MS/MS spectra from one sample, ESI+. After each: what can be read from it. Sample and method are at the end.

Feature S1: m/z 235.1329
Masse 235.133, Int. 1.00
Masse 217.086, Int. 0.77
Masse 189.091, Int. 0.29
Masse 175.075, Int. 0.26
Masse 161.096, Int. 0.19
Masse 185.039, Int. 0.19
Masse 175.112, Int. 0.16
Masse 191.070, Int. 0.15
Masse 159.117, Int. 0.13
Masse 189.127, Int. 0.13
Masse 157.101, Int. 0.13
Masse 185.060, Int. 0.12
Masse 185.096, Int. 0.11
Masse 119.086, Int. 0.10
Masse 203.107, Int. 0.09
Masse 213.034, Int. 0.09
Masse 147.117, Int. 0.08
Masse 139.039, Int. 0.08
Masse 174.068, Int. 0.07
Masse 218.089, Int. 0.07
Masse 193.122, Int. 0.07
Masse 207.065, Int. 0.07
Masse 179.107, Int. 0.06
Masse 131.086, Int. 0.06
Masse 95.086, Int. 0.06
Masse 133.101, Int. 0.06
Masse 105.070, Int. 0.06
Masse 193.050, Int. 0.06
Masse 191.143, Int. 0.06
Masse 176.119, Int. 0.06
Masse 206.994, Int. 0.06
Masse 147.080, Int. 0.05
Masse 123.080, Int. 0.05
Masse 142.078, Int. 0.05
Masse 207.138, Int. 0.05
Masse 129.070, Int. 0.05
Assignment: Ion formula C14H19O3+; adduct and structure open. Likely class: Pyrans. Observed at 2.0 min.
Possible structures for C14H18O3 [M+H]+ (probability): Phomenin B, CC=C(C)C=C(C)c1cc(OC)c(C)c(=O)o1: 0.11; CC=C(C)C=C(C)c1oc(=O)cc(OC)c1C: 0.07; none of these: 0.82
Peak formulas, by exact mass: m/z 95.086 C7H11+; m/z 105.070 C8H9+; m/z 119.086 C9H11+; m/z 123.080 C8H11O+; m/z 129.070 C10H9+; m/z 131.086 C10H11+; m/z 133.101 C10H13+; m/z 139.039 C7H7O3+ loss of C7H12; m/z 147.080 C10H11O+ loss of C4H8O2; m/z 147.117 C11H15+ loss of C3H4O3; m/z 157.101 C12H13+ loss of C2H6O3; m/z 159.117 C12H15+ loss of C2H4O3; m/z 161.096 C11H13O+ loss of C3H6O2; m/z 175.075 C11H11O2+ loss of C3H8O; m/z 175.112 C12H15O+ loss of C2H4O2; m/z 179.107 C11H15O2+ loss of C3H4O; m/z 185.096 C13H13O+ loss of CH6O2; m/z 189.091 C12H13O2+ loss of C2H6O; m/z 189.127 C13H17O+ loss of CH2O2; m/z 191.070 C11H11O3+ loss of C3H8; m/z 191.143 C13H19O+ loss of CO2; m/z 193.122 C12H17O2+ loss of C2H2O; m/z 203.107 C13H15O2+ loss of CH4O; m/z 207.138 C13H19O2+ loss of CO; m/z 235.133 precursor

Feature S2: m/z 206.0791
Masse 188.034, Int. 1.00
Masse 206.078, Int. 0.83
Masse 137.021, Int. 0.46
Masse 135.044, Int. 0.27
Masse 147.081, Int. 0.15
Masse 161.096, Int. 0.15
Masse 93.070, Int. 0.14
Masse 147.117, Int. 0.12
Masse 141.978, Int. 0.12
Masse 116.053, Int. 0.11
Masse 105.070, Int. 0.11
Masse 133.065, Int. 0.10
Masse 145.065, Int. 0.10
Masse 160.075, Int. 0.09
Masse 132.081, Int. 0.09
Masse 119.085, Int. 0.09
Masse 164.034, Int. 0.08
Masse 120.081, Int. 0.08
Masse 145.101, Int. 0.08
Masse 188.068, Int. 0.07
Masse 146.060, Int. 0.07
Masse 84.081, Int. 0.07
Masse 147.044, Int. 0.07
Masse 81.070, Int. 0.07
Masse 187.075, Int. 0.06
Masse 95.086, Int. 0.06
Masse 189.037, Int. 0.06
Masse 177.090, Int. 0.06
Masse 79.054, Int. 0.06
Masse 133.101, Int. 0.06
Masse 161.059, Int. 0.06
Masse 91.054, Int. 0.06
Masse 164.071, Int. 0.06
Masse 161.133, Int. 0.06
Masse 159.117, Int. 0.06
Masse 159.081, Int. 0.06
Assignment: Best ion formula, uncertain: C9H13NNaO3+. This scan alone may not settle the call. Observed at 2.0 min.

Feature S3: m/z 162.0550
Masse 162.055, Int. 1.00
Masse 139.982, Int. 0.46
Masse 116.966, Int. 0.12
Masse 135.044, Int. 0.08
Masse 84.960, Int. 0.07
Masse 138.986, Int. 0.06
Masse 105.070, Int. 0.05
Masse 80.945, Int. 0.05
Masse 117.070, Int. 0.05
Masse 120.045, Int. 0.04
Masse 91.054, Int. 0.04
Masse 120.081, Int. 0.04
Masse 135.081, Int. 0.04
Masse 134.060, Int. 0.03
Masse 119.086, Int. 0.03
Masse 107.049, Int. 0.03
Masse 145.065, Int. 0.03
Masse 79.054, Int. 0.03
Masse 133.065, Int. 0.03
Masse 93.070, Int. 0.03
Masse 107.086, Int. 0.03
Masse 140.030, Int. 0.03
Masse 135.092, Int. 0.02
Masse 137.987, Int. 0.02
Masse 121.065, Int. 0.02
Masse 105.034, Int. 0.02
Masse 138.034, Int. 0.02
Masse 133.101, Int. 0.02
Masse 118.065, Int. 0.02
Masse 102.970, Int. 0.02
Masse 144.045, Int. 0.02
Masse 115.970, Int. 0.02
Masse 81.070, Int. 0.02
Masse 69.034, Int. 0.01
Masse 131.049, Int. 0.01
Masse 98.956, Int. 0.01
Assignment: Best ion formula, uncertain: C9H8NO2+. This scan alone may not settle the call. Observed at 2.1 min.

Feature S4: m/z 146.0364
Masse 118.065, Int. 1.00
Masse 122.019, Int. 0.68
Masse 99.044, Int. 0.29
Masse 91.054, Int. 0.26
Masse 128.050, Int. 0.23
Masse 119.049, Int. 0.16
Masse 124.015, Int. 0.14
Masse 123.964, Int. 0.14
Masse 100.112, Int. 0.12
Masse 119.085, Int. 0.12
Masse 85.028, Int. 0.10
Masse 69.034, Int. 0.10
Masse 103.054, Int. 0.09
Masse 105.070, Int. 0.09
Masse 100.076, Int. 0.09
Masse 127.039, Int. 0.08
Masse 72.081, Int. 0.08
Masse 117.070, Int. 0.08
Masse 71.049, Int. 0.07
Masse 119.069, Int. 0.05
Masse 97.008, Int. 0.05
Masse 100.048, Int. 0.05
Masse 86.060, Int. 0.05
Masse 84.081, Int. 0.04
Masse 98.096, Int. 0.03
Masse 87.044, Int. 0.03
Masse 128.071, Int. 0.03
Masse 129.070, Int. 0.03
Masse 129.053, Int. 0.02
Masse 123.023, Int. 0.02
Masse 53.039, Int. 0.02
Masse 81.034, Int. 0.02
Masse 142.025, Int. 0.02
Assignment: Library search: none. No formula scored well. By mass alone: 71.049 C4H7O+, 69.034 C4H5O+. Observed at 2.1 min.

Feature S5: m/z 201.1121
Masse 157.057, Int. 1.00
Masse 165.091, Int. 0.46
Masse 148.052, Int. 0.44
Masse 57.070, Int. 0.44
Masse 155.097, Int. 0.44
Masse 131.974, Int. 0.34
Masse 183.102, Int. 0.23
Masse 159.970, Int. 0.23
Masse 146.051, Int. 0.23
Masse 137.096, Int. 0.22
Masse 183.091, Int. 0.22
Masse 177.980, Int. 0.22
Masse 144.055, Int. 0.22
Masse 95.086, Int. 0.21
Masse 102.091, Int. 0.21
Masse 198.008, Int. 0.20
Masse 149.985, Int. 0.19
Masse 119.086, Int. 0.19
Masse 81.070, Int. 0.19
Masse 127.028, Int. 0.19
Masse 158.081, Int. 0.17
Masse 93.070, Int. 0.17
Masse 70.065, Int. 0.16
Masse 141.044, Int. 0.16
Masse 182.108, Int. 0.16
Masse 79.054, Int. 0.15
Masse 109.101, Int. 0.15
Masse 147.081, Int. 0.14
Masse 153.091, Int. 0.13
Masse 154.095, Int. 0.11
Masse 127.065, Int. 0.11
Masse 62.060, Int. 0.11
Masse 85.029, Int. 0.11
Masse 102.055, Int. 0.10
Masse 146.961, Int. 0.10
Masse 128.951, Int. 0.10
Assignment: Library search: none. No formula scored well. Mass differences fit H2O to 183.102, 2 H2O to 165.091, 3 H2O to 147.081, CH2O2 + H2O to 137.096. By mass alone: 158.081 C7H12NO3+, 153.091 C9H13O2+, 137.096 C9H13O+, 109.101 C8H13+, 95.086 C7H11+, 93.070 C7H9+, 85.029 C4H5O2+, 81.070 C6H9+, 79.054 C6H7+, 70.065 C4H8N+, 62.060 C2H8NO+, 57.070 C4H9+. Observed at 2.1 min.

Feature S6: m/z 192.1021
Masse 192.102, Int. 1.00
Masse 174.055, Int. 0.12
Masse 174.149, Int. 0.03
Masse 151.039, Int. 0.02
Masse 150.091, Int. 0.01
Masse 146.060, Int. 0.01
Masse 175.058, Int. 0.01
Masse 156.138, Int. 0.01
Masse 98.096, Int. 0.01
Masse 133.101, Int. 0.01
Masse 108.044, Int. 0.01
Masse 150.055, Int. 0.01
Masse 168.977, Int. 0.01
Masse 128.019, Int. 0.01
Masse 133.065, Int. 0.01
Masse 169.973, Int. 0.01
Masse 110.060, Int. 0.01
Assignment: Best ion formula, uncertain: C11H14NO2+. This scan alone may not settle the call. Observed at 2.1 min.

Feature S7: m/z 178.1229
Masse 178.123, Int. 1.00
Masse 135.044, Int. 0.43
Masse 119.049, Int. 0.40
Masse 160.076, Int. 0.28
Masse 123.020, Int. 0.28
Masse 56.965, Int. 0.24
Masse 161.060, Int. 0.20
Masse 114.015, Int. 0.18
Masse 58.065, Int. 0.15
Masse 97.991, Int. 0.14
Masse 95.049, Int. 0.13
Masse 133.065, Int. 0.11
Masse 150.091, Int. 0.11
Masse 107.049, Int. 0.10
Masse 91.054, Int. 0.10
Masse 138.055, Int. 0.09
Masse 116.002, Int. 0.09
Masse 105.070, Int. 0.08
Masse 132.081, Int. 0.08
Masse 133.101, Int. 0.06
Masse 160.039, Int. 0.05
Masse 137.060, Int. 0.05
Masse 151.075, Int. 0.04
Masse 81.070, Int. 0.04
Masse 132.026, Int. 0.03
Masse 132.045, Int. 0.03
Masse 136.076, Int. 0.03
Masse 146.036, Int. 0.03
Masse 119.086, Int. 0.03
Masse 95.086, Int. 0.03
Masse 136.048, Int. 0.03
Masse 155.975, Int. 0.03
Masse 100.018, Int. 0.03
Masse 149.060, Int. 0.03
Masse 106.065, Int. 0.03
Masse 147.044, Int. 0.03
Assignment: Best ion formula, uncertain: C11H16NO+. Observed at 2.1 min.

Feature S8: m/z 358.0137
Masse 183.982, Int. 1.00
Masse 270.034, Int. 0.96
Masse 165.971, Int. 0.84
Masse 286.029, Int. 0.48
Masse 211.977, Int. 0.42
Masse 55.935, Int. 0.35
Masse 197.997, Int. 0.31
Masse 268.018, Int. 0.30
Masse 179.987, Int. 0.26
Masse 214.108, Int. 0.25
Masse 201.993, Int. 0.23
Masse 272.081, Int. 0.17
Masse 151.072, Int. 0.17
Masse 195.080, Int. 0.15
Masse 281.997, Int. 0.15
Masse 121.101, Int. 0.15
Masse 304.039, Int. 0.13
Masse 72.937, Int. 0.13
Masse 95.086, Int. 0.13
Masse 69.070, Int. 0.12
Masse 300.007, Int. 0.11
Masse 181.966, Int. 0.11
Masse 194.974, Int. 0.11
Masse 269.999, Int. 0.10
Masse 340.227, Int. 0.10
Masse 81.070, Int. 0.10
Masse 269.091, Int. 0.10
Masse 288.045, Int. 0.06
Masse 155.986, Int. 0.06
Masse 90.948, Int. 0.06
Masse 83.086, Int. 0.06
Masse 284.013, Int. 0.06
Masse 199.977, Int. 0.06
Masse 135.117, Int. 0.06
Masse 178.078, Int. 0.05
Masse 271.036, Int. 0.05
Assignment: Likely iron adduct ion: FeC16H14O6+. Observed at 2.1 min.

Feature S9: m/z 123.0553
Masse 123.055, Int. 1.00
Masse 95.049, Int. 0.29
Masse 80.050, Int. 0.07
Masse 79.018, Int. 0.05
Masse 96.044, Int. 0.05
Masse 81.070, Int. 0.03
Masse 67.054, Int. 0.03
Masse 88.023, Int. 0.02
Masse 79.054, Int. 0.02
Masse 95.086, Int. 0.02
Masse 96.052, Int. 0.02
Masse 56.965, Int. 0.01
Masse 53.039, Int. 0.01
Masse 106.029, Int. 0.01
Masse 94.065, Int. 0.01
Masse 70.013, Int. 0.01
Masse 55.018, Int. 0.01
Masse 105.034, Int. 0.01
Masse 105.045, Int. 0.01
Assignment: Ion formula C6H7N2O+; adduct and structure open. Observed at 2.1 min.

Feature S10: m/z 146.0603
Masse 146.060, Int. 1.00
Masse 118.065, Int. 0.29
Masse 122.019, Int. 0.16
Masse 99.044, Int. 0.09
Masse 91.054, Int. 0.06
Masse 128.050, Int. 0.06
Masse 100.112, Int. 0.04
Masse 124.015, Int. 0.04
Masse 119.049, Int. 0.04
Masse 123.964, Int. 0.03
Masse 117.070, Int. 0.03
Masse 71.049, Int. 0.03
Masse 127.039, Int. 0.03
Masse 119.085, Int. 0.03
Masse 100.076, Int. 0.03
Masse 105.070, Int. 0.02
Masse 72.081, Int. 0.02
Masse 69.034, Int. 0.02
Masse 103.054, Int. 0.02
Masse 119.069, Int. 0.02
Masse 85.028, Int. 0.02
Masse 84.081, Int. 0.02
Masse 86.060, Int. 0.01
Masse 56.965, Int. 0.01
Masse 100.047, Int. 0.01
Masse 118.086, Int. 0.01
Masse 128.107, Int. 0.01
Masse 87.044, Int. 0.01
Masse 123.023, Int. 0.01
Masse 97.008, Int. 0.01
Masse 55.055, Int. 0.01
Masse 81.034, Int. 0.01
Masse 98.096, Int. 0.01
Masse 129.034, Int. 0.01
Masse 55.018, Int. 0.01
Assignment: Best ion formula, uncertain: C9H8NO+. Observed at 2.2 min.
Peak formulas, by exact mass: m/z 69.034 C4H5O+ loss of C5H3N; m/z 91.054 C7H7+ loss of C2HNO; m/z 103.054 C8H7+ loss of HNCO; m/z 118.065 C8H8N+ loss of CO; m/z 119.049 C8H7O+ loss of HCN; m/z 128.050 C9H6N+ loss of H2O; m/z 146.060 precursor

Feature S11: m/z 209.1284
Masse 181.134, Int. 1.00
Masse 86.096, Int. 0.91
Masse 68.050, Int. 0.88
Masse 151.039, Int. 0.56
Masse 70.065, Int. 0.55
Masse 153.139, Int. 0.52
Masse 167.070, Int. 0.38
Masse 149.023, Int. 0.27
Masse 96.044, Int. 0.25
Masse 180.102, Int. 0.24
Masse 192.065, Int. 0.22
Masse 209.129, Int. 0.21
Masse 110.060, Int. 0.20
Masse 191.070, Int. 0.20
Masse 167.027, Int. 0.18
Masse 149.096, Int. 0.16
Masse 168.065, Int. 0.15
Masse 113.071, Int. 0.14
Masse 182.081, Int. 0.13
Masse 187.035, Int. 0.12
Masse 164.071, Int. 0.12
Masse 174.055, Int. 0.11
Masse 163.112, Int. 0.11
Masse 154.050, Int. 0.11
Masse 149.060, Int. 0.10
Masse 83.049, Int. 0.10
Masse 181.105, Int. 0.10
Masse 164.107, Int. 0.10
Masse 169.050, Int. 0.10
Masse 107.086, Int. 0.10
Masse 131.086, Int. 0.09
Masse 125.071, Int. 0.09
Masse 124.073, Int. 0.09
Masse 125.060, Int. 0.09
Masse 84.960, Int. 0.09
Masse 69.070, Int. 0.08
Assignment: Best ion formula, uncertain: C11H17N2O2+. This scan alone may not settle the call. Observed at 2.2 min.
Peak formulas, by exact mass: m/z 68.050 C4H6N+; m/z 69.070 C5H9+; m/z 70.065 C4H8N+; m/z 83.049 C5H7O+; m/z 86.096 C5H12N+; m/z 96.044 C5H6NO+; m/z 107.086 C8H11+; m/z 110.060 C6H8NO+ loss of C5H9NO; m/z 113.071 C5H9N2O+ loss of C6H8O; m/z 125.060 C7H9O2+ loss of C4H8N2; m/z 125.071 C6H9N2O+ loss of C5H8O; m/z 131.086 C10H11+ loss of CH6N2O2; m/z 149.060 C9H9O2+ loss of C2H8N2; m/z 149.096 C10H13O+ loss of CH4N2O; m/z 153.139 C9H17N2+ loss of C2O2; m/z 164.071 C9H10NO2+ loss of C2H7N; m/z 164.107 C10H14NO+ loss of CH3NO; m/z 180.102 C10H14NO2+ loss of CH3N; m/z 181.134 C10H17N2O+ loss of CO; m/z 209.129 precursor

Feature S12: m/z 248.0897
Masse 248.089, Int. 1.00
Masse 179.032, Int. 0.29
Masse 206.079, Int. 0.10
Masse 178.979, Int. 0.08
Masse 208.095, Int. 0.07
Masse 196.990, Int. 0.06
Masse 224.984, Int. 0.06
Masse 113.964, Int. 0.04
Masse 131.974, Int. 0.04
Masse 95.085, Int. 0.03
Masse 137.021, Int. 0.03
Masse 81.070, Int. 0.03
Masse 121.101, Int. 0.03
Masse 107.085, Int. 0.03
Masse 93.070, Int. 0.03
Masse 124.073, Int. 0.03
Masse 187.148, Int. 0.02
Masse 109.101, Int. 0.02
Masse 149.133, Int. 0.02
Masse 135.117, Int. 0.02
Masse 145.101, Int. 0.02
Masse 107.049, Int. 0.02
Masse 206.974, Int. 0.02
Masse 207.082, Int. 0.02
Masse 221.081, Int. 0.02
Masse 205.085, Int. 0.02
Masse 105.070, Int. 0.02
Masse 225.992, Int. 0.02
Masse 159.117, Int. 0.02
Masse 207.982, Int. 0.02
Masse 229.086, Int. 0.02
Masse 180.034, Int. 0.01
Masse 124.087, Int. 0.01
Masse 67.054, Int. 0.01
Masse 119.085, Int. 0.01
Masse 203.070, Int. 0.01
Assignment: [M+Na]+ of C11H15NO4; best candidate, uncertain: Etilevodopa, CCOC(=O)C(N)Cc1ccc(O)c(O)c1. This scan alone may not settle the call. Observed at 2.2 min.
Possible structures for C11H15NO4 [M+Na]+ (probability): Etilevodopa, CCOC(=O)C(N)Cc1ccc(O)c(O)c1: 0.54; none of these: 0.46
Peak formulas, by exact mass: m/z 67.054 C5H7+; m/z 81.070 C6H9+; m/z 93.070 C7H9+; m/z 95.085 C7H11+; m/z 105.070 C8H9+; m/z 107.049 C7H7O+; m/z 107.085 C8H11+; m/z 109.101 C8H13+; m/z 119.085 C9H11+; m/z 121.101 C9H13+; m/z 124.073 C5H11NNaO+; m/z 135.117 C10H15+; m/z 137.021 C5H6NaO3+; m/z 179.032 C7H8NaO4+ loss of C4H7N; m/z 206.079 C9H13NNaO3+ loss of C2H2O; m/z 248.089 precursor

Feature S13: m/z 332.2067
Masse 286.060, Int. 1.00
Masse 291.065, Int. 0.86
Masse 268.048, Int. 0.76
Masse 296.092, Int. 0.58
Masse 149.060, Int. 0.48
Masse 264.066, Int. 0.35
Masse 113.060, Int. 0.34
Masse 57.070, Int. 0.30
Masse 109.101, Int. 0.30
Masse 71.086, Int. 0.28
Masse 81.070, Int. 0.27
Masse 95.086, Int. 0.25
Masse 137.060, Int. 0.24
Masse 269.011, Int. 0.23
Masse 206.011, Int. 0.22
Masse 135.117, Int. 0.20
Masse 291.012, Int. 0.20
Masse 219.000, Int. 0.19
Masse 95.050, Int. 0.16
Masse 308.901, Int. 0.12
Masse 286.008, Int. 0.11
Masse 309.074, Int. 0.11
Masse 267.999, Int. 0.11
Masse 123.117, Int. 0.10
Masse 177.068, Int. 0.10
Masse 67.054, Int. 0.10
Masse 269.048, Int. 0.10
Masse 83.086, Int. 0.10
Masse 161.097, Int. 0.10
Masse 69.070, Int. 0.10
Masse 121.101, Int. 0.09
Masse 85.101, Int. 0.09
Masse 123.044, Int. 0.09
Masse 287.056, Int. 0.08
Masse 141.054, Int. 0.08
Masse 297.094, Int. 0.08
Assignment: Best ion formula, uncertain: C16H30NO6+. This scan alone may not settle the call. Much of the strong signal is not assigned to this ion. Observed at 2.2 min.

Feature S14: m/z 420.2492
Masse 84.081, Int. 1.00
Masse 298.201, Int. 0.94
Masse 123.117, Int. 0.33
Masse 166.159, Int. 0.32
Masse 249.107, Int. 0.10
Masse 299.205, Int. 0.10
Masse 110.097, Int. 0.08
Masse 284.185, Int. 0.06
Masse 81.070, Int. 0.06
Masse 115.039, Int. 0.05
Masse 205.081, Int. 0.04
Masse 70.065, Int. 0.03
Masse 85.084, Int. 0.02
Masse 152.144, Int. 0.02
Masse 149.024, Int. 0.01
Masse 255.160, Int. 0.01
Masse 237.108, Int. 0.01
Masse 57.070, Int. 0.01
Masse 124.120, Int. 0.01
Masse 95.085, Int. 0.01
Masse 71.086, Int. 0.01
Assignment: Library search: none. Tentative formulas, best first: C22H34N3O5+ (80% of fragment height). By mass alone: 166.159 C11H20N+, 123.117 C9H15+, 115.039 C5H7O3+, 110.097 C7H12N+, 84.081 C5H10N+, 81.070 C6H9+. Observed at 2.2 min.

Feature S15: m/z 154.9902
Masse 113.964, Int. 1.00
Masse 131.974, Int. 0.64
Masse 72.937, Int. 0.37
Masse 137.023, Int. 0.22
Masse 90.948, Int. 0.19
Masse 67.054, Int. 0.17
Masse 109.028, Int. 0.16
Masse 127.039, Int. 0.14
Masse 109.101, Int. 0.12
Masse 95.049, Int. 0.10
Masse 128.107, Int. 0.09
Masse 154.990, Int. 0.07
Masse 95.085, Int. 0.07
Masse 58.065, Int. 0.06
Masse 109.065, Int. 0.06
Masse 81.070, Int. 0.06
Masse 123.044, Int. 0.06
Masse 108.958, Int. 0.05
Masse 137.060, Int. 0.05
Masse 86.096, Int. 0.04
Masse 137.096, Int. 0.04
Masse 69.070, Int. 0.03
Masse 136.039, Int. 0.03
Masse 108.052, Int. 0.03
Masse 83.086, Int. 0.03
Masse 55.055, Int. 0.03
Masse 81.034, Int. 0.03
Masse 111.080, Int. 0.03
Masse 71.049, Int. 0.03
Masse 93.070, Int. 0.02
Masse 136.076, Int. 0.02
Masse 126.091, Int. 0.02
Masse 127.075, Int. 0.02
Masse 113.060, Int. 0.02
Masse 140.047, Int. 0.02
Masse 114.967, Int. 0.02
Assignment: Likely iron adduct ion: FeC4H7N2O+. Observed at 2.2 min.

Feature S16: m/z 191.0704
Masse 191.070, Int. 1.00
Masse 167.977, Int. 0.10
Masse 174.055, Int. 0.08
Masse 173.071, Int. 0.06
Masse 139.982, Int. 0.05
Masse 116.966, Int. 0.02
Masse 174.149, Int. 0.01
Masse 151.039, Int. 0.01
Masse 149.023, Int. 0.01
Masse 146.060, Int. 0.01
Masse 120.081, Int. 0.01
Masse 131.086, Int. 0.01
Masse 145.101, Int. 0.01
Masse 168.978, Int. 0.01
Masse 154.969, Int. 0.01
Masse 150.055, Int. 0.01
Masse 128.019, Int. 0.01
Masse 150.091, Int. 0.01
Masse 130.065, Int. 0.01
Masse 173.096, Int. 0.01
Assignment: Ion formula C11H11O3+; adduct and structure open. Possibly formed in the source. Observed at 2.2 min.

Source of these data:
Source given for the study: Alternaria
Acquired on: Q Exactive
Preparation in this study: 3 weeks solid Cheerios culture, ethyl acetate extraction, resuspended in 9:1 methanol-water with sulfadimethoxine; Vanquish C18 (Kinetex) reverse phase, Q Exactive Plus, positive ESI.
Time: 3 weeks
Material: fungal culture extract
Method: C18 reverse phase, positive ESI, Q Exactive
Extract: ethyl acetate
Project: Chemical and Genetic Fungal Diversity
Tags: LCMS, ALTERNARIA
MassIVE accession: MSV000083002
